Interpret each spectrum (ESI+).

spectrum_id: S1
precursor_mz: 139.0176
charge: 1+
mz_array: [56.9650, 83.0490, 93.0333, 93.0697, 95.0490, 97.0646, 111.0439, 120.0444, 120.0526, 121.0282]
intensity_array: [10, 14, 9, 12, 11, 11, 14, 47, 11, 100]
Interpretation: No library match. No confident formula. Eluted at 136 s.

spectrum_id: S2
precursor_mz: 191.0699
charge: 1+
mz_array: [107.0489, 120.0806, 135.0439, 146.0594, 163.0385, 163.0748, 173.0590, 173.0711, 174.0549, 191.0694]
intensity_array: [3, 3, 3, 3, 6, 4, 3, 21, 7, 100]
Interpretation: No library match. No confident formula. Losses from the precursor: H2O to 173.0590, CO to 163.0748, C2H4 to 163.0385. Small ions: 107.0489 C7H7O+. Eluted at 138 s.

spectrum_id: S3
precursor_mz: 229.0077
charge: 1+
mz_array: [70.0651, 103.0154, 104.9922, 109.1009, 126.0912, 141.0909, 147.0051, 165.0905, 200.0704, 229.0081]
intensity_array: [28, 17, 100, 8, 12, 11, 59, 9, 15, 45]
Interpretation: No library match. No confident formula. Eluted at 139 s.

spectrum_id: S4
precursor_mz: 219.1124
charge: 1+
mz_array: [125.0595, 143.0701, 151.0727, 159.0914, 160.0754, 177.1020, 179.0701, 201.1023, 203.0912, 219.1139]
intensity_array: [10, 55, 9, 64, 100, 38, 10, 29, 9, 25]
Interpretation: Likely formula C12H14N2O2 ([M+H]+, ion C12H15N2O2+). Likely class: Indoles and derivatives. Eluted at 140 s.
Peaks: 125.0595 C7H9O2+; 159.0914 C10H11N2+; 160.0754 C10H10NO+; 177.1020 C10H13N2O+; 201.1023 C12H13N2O+; 219.1139 C12H15N2O2+ precursor

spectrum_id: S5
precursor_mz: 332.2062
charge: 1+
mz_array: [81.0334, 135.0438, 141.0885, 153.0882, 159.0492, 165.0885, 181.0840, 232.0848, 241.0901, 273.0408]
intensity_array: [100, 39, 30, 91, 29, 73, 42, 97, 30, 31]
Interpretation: Best ion formula, uncertain: C16H30NO6+. This scan alone may not settle the call. Some main peaks are unassigned, so the spectrum may be mixed. Eluted at 142 s.

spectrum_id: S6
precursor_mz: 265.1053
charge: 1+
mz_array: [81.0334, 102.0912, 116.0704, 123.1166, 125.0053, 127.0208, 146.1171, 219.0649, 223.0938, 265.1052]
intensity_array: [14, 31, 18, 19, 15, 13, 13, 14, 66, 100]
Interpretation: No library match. No confident formula. Losses from the precursor: C2H2O to 223.0938. Small ions: 146.1171 C7H16NO2+, 123.1166 C9H15+, 116.0704 C5H10NO2+, 102.0912 C5H12NO+, 81.0334 C5H5O+. Eluted at 142 s.

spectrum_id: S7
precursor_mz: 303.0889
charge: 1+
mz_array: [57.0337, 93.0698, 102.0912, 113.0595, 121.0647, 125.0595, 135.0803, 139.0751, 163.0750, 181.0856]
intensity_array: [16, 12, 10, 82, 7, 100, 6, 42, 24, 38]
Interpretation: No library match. No confident formula. Small ions: 135.0803 C9H11O+, 125.0595 C7H9O2+, 121.0647 C8H9O+, 113.0595 C6H9O2+, 102.0912 C5H12NO+, 93.0698 C7H9+, 57.0337 C3H5O+. Eluted at 143 s.

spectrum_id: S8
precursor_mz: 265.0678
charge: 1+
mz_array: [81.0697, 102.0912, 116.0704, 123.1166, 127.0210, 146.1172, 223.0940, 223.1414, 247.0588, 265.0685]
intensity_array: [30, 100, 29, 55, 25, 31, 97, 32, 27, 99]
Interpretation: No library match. No confident formula. Small ions: 116.0704 C5H10NO2+, 102.0912 C5H12NO+, 81.0697 C6H9+. Eluted at 143 s.

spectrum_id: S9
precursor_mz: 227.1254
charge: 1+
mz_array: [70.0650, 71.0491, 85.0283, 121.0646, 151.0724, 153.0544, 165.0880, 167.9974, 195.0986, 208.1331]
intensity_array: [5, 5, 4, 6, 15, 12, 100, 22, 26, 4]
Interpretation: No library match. No confident formula. Losses from the precursor: CH4O to 195.0986. Small ions: 153.0544 C8H9O3+, 70.0650 C4H8N+. Eluted at 144 s.

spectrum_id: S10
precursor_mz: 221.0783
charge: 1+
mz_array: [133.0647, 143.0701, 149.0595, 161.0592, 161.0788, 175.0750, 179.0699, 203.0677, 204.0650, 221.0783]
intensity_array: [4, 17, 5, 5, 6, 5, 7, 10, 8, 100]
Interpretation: Likely formula C10H14O4 ([M+Na]+, ion C10H14NaO4+). Eluted at 145 s.
Peaks: 133.0647 C9H9O+; 143.0701 C7H11O3+; 149.0595 C9H9O2+; 161.0592 C10H9O2+; 179.0699 C10H11O3+; 203.0677 C10H12NaO3+; 221.0783 C10H14NaO4+ precursor

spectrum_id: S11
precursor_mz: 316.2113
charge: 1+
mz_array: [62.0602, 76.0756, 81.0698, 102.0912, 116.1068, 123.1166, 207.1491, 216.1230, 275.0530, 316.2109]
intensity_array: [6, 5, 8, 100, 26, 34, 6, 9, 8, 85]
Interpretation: Tentatively COC(=O)CCC(=O)OCCN1C(C)(C)CC(O)CC1(C)C or a related isomer (C16H29NO5, [M+H]+). Eluted at 146 s.
Peaks: 62.0602 C2H8NO+; 76.0756 C3H10NO+; 81.0698 C6H9+; 102.0912 C5H12NO+; 116.1068 C6H14NO+; 123.1166 C9H15+; 216.1230 C10H18NO4+; 316.2109 C16H30NO5+ precursor
Possible structures for C16H29NO5 [M+H]+ (probability): COC(=O)CCC(=O)OCCN1C(C)(C)CC(O)CC1(C)C (0.20); C=C(CC(=O)OC)OOCCN1C(C)(C)CC(O)CC1(C)C (0.06); COC(=O)CCC(=O)OCCN1C(C)(C)CCC(O)C1(C)C (0.05); COC(=O)CCC(=O)OC1CC(C)(C)N(CCO)C(C)(C)C1 (in silico) (0.03); none of these (0.66)

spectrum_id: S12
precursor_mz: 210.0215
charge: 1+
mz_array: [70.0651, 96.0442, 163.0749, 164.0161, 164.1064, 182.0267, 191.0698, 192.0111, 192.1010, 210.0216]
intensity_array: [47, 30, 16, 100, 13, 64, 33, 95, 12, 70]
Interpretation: Likely formula C9H7NO3S ([M+H]+, ion C9H8NO3S+). Eluted at 146 s.
Peaks: 96.0442 C5H6NO+; 164.0161 C8H6NOS+; 182.0267 C8H8NO2S+; 192.0111 C9H6NO2S+; 210.0216 C9H8NO3S+ precursor

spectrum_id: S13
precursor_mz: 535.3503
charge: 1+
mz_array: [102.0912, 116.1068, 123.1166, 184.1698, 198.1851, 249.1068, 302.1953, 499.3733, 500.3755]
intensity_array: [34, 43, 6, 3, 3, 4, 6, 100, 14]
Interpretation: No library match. No confident formula. Losses from the precursor: HCl to 499.3733. Small ions: 123.1166 C9H15+, 116.1068 C6H14NO+, 102.0912 C5H12NO+. Eluted at 146 s.

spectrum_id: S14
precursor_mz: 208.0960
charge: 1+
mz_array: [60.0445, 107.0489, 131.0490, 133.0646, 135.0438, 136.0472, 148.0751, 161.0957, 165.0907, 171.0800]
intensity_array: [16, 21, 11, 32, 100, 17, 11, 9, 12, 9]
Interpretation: Tentatively 3-acetamido-3-phenylpropanoic acid, CC(=O)NC(CC(=O)O)c1ccccc1 (C11H13NO3, [M+H]+). This scan alone may not settle the call. Eluted at 147 s.
Peaks: 60.0445 C2H6NO+; 107.0489 C7H7O+; 131.0490 C9H7O+; 133.0646 C9H9O+; 135.0438 C8H7O2+; 148.0751 C9H10NO+; 165.0907 C10H13O2+
Possible structures for C11H13NO3 [M+H]+ (probability): 3-acetamido-3-phenylpropanoic acid, CC(=O)NC(CC(=O)O)c1ccccc1 (0.65); none of these (0.35)

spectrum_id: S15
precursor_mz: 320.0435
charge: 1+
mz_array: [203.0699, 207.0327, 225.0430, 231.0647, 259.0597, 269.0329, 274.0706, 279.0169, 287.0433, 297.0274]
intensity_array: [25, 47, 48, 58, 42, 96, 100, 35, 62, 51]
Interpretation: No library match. No confident formula. Eluted at 149 s.

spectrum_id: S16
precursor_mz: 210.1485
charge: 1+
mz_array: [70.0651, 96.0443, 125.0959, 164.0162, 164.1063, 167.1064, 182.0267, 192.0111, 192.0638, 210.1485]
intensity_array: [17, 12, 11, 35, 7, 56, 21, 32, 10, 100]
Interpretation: Best ion formula, uncertain: C12H20NO2+. Eluted at 149 s.
Peaks: 70.0651 C4H8N+; 96.0443 C5H6NO+; 125.0959 C8H13O+; 164.1063 C10H14NO+; 167.1064 C10H15O2+; 210.1485 C12H20NO2+ precursor

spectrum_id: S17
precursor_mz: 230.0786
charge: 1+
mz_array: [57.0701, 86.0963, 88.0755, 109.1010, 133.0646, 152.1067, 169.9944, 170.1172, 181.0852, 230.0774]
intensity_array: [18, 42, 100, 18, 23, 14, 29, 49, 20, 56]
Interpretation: Best ion formula, uncertain: C11H13NNaO3+. Eluted at 149 s.
Peaks: 57.0701 C4H9+; 88.0755 C4H10NO+; 109.1010 C8H13+; 133.0646 C9H9O+; 181.0852 C10H13O3+; 230.0774 C11H13NNaO3+ precursor

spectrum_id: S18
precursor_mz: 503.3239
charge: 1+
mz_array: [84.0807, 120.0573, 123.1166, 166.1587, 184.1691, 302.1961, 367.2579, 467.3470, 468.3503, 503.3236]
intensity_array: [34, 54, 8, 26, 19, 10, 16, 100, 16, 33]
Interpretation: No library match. No confident formula. Losses from the precursor: HCl to 467.3470. Small ions: 166.1587 C11H20N+, 123.1166 C9H15+, 84.0807 C5H10N+. Possible markers: 84.0807 (lysine or pipecolate immonium). Eluted at 149 s.

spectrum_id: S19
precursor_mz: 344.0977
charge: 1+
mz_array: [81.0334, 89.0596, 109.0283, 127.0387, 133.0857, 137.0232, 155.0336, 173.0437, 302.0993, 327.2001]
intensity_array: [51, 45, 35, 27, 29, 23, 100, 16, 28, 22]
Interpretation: Likely formula C14H14O9 ([M+NH4]+, ion C14H18NO9+). Eluted at 149 s.
Peaks: 81.0334 C5H5O+; 89.0596 C4H9O2+; 109.0283 C6H5O2+; 127.0387 C6H7O3+; 133.0857 C6H13O3+; 137.0232 C7H5O3+; 155.0336 C7H7O4+; 173.0437 C7H9O5+; 302.0993 C13H18O8+•

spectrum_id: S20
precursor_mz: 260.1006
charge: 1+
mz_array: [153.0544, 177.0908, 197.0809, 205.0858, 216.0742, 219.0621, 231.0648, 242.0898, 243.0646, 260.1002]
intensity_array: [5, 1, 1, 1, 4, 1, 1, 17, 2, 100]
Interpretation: Best ion formula, uncertain: C11H15N3NaO3+. Another ion of the same compound would help confirm this. Eluted at 150 s.
Peaks: 153.0544 C8H9O3+; 216.0742 C9H11N3NaO2+; 242.0898 C11H13N3NaO2+; 260.1002 C11H15N3NaO3+ precursor

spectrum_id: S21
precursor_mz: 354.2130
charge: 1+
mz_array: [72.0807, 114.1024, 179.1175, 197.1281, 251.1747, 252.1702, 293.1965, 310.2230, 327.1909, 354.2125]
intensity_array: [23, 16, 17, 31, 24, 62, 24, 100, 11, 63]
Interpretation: Best ion formula, uncertain: C16H28N5O4+. Eluted at 150 s.
Peaks: 72.0807 C4H10N+; 114.1024 C5H12N3+; 179.1175 C10H15N2O+; 197.1281 C10H17N2O2+; 251.1747 C14H23N2O2+; 252.1702 C13H22N3O2+; 293.1965 C15H25N4O2+; 310.2230 C15H28N5O2+; 354.2125 C16H28N5O4+ precursor

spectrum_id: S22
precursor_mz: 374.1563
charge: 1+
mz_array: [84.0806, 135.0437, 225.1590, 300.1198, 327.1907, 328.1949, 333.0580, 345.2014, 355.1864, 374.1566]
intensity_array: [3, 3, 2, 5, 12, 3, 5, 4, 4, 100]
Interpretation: Best ion formula, uncertain: C18H25NNaO6+. This scan alone may not settle the call. Eluted at 150 s.

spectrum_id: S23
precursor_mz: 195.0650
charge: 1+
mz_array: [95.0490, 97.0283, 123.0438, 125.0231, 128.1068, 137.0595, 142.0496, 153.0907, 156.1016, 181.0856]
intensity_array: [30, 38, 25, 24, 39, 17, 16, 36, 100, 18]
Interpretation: Likely formula C10H10O4 ([M+H]+, ion C10H11O4+). Some main peaks are unassigned, so the spectrum may be mixed. Eluted at 151 s.

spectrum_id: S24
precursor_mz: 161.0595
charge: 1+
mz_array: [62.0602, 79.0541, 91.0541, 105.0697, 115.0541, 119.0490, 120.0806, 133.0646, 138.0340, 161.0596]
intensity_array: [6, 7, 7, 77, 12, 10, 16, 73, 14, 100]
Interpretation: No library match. Formula candidates: C10H9O2+ 0.95. Assuming C10H9O2+: assigned ions: 133.0646 C9H9O+, 119.0490 C8H7O+, 115.0541 C9H7+, 105.0697 C8H9+, 91.0541 C7H7+, 79.0541 C6H7+. Losses from the precursor: CO to 133.0646, C2H2O to 119.0490, CH2O2 to 115.0541. Eluted at 152 s.

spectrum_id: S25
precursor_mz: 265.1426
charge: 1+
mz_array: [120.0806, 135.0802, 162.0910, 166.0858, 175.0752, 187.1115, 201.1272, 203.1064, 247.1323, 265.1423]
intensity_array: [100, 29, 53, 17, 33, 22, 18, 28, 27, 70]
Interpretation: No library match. No confident formula. Losses from the precursor: H2O to 247.1323, CH2O2 + H2O to 201.1272. Small ions: 135.0802 C9H11O+, 120.0806 C8H10N+. Possible markers: 120.0806 (phenylalanine immonium). Eluted at 152 s.

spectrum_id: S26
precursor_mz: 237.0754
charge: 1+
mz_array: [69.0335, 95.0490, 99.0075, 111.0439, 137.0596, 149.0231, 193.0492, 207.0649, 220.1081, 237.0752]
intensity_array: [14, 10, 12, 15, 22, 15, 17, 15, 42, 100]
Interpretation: Likely formula C12H12O5 ([M+H]+, ion C12H13O5+). Eluted at 153 s.
Peaks: 69.0335 C4H5O+; 95.0490 C6H7O+; 99.0075 C4H3O3+; 111.0439 C6H7O2+; 137.0596 C8H9O2+; 149.0231 C8H5O3+; 193.0492 C10H9O4+; 207.0649 C11H11O4+; 237.0752 C12H13O5+ precursor
Possible structures for C12H12O5 [M+H]+ (probability): Radicinin, CC=Cc1cc2c(c(=O)o1)C(=O)C(O)C(C)O2 (0.22); none of these (0.78)

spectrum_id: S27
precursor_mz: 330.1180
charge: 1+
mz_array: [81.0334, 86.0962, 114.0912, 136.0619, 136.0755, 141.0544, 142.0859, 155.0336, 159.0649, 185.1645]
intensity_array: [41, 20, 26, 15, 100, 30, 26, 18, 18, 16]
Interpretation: Best ion formula, uncertain: C14H20NO8+. This scan alone may not settle the call. Eluted at 153 s.
Peaks: 81.0334 C5H5O+; 141.0544 C7H9O3+; 155.0336 C7H7O4+; 159.0649 C7H11O4+

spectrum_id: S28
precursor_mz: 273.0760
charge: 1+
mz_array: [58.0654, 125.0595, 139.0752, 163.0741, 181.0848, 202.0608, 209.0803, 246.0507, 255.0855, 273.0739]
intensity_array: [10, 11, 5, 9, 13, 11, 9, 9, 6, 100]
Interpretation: Best ion formula, uncertain: C15H13O5+. This scan alone may not settle the call. Eluted at 153 s.

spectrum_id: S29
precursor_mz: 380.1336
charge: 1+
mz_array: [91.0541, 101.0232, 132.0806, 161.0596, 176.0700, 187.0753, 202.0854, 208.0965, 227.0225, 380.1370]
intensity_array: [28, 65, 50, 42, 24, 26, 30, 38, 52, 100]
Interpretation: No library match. No confident formula. Small ions: 132.0806 C9H10N+, 101.0232 C4H5O3+, 91.0541 C7H7+. Possible markers: 91.0541 (benzyl or tropylium). Eluted at 154 s.

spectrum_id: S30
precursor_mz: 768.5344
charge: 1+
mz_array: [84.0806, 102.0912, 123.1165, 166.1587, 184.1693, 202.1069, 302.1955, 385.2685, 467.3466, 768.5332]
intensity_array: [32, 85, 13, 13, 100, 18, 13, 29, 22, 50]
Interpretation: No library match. No confident formula. Small ions: 166.1587 C11H20N+, 123.1165 C9H15+, 102.0912 C5H12NO+, 84.0806 C5H10N+. Possible markers: 84.0806 (lysine or pipecolate immonium). Eluted at 154 s.

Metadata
Mass spectrometer: Q Exactive
Study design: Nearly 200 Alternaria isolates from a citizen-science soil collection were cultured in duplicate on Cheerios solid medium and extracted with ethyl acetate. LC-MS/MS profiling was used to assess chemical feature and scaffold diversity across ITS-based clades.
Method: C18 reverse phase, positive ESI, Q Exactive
Run type: pooled QC
Data set: Chemical and Genetic Fungal Diversity
